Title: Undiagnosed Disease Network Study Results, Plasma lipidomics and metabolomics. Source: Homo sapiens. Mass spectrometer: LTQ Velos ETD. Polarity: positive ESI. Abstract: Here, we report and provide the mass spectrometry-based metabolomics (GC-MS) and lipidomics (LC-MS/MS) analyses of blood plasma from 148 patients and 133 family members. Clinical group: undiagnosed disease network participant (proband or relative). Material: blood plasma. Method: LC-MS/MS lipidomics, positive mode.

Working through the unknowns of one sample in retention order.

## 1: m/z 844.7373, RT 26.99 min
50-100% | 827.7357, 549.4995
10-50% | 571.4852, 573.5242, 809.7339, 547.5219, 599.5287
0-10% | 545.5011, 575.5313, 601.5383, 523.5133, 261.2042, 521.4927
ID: Composition C53H98NO6+; not identified further. A better scan would help confirm this.

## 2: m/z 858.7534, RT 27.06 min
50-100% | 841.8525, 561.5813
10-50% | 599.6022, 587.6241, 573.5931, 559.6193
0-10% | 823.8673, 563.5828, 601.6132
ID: Best ion formula, uncertain: C54H100NO6+. A better scan would help confirm this.

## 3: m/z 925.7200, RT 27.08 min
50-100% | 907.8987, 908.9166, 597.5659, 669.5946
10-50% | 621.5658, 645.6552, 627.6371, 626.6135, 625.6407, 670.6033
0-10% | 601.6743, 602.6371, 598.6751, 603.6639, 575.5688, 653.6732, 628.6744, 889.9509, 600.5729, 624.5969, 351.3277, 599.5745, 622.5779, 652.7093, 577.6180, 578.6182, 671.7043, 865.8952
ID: Best ion formula, uncertain: C59H98NaO6+. A better scan would help confirm this.

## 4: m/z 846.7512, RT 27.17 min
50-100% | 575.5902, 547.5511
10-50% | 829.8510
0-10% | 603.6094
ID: Best ion formula, uncertain: C53H100NO6+. A better scan would help confirm this.

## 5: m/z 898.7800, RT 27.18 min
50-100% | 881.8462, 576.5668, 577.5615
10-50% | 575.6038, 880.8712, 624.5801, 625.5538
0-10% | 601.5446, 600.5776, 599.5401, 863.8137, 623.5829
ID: Best ion formula, uncertain: C57H104NO6+. A better scan would help confirm this.

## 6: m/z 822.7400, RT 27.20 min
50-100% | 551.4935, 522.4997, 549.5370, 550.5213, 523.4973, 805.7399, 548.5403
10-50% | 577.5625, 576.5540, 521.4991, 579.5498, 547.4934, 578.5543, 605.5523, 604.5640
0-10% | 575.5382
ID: Best ion formula, uncertain: C51H98NO6+. What was isolated is the M+2 isotope of that ion. Confidence 0.66.

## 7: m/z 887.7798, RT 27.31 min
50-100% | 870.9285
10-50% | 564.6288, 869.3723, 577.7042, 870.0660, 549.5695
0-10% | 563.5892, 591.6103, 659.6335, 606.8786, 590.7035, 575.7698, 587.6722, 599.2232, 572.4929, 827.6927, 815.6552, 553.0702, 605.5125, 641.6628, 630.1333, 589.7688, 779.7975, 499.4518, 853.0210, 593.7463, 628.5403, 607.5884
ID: Best ion formula, uncertain: C55H103N2O6+. Another ion of the same compound would help confirm this.

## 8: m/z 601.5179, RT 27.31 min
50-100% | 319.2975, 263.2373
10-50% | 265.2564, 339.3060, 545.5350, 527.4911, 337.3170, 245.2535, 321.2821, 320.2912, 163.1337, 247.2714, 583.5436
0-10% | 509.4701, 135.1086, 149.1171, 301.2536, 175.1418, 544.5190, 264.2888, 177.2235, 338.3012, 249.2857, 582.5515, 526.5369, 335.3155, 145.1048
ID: Best ion formula, uncertain: C39H69O4+.

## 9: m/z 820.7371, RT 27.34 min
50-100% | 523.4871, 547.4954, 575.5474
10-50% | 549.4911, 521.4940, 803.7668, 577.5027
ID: Composition C51H98NO6+; not identified further. A better scan would help confirm this.

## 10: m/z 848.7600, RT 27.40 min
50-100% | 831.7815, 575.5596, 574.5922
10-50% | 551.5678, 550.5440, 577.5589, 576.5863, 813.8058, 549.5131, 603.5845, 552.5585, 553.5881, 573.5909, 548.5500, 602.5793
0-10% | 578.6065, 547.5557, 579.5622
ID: Composition C53H100NO6+; not identified further. What was isolated is the M+2 isotope of that ion.

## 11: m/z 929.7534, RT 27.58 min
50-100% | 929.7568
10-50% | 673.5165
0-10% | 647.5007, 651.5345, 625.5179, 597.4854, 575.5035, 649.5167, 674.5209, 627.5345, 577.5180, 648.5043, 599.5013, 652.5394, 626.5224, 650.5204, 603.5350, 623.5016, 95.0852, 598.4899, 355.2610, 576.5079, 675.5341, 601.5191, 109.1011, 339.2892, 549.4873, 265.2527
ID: Best ion formula, uncertain: C59H102NaO6+.
Peak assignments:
- 929.7568: C59H102NaO6+ precursor
- 673.5165: C43H70NaO4+
- 355.2610: C22H36NaO2+
- 339.2892: C21H39O3+
- 265.2527: C18H33O+
- 109.1011: C8H13+
- 95.0852: C7H11+

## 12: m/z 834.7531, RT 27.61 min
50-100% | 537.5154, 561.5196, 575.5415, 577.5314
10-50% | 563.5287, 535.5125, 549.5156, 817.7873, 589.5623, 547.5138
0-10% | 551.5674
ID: Composition C52H100NO6+; not identified further. A better scan would help confirm this.

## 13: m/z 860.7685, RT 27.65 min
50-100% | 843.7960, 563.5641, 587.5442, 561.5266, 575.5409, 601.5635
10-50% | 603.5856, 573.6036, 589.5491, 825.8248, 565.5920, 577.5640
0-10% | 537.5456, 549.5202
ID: Best ion formula, uncertain: C54H102NO6+.

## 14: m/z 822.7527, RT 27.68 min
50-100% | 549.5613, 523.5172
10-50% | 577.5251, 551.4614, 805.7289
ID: Likely formula C51H96O6 ([M+NH4]+, ion C51H100NO6+).

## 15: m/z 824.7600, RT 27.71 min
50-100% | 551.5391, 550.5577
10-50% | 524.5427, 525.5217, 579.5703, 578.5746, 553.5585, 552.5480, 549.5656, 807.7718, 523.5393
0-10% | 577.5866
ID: Best ion formula, uncertain: C51H100NO6+. What was isolated is the M+2 isotope of that ion. Confidence 0.60.

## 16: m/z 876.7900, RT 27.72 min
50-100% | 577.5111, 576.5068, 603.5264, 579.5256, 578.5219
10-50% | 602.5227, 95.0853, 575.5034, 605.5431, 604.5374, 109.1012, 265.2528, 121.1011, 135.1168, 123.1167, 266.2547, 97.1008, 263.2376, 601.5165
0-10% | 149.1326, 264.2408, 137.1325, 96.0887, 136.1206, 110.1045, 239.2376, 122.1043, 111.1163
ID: Best ion formula, uncertain: C55H104NO6+. What was isolated is the M+2 isotope of that ion.

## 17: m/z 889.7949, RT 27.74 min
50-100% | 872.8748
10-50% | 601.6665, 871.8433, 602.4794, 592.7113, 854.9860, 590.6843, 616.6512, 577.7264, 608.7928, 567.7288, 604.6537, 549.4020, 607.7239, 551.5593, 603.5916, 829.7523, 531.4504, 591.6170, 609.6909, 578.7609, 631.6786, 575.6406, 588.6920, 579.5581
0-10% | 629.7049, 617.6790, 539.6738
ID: Best ion formula, uncertain: C55H105N2O6+. Another ion of the same compound would help confirm this.

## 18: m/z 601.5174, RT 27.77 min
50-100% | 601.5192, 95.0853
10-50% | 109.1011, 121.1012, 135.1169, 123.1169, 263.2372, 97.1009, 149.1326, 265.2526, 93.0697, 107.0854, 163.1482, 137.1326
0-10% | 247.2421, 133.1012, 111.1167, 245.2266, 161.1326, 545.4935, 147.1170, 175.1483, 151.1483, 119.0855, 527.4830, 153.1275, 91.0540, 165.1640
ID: Likely formula C39H70O5 ([M+H-H2O]+, ion C39H69O4+). Confidence 0.85.
Peak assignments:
- 601.5192: C39H69O4+ precursor
- 545.4935: C36H65O3+ (loss of C3H4O)
- 527.4830: C36H63O2+ (loss of C3H6O2)
- 265.2526: C18H33O+
- 263.2372: C18H31O+
- 247.2421: C18H31+
- 245.2266: C18H29+
- 175.1483: C13H19+
- 165.1640: C12H21+
- 163.1482: C12H19+
- 161.1326: C12H17+
- 153.1275: C10H17O+
- 151.1483: C11H19+
- 149.1326: C11H17+
- 147.1170: C11H15+
- 137.1326: C10H17+
- 135.1169: C10H15+
- 133.1012: C10H13+
- 123.1169: C9H15+
- 121.1012: C9H13+
- 119.0855: C9H11+
- 111.1167: C8H15+
- 109.1011: C8H13+
- 107.0854: C8H11+
- 97.1009: C7H13+
- 95.0853: C7H11+
- 93.0697: C7H9+
- 91.0540: C7H7+

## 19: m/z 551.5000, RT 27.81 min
50-100% | 551.5032
10-50% | 95.0853, 109.1011, 239.2372, 123.1169, 97.1009
0-10% | 137.1326, 111.1167, 221.2267, 121.1012, 151.1481, 135.1169, 125.1324, 165.1641, 96.0887, 122.1045, 110.1045
ID: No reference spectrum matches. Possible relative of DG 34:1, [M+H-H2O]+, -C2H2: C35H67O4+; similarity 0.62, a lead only. Tentative formulas, best first: C35H67O4+ (score 0.34, explains 85%). Small ions: 165.1641 C12H21+, 151.1481 C11H19+, 137.1326 C10H17+, 135.1169 C10H15+, 125.1324 C9H17+, 123.1169 C9H15+, 121.1012 C9H13+, 111.1167 C8H15+, 109.1011 C8H13+, 97.1009 C7H13+, 95.0853 C7H11+.
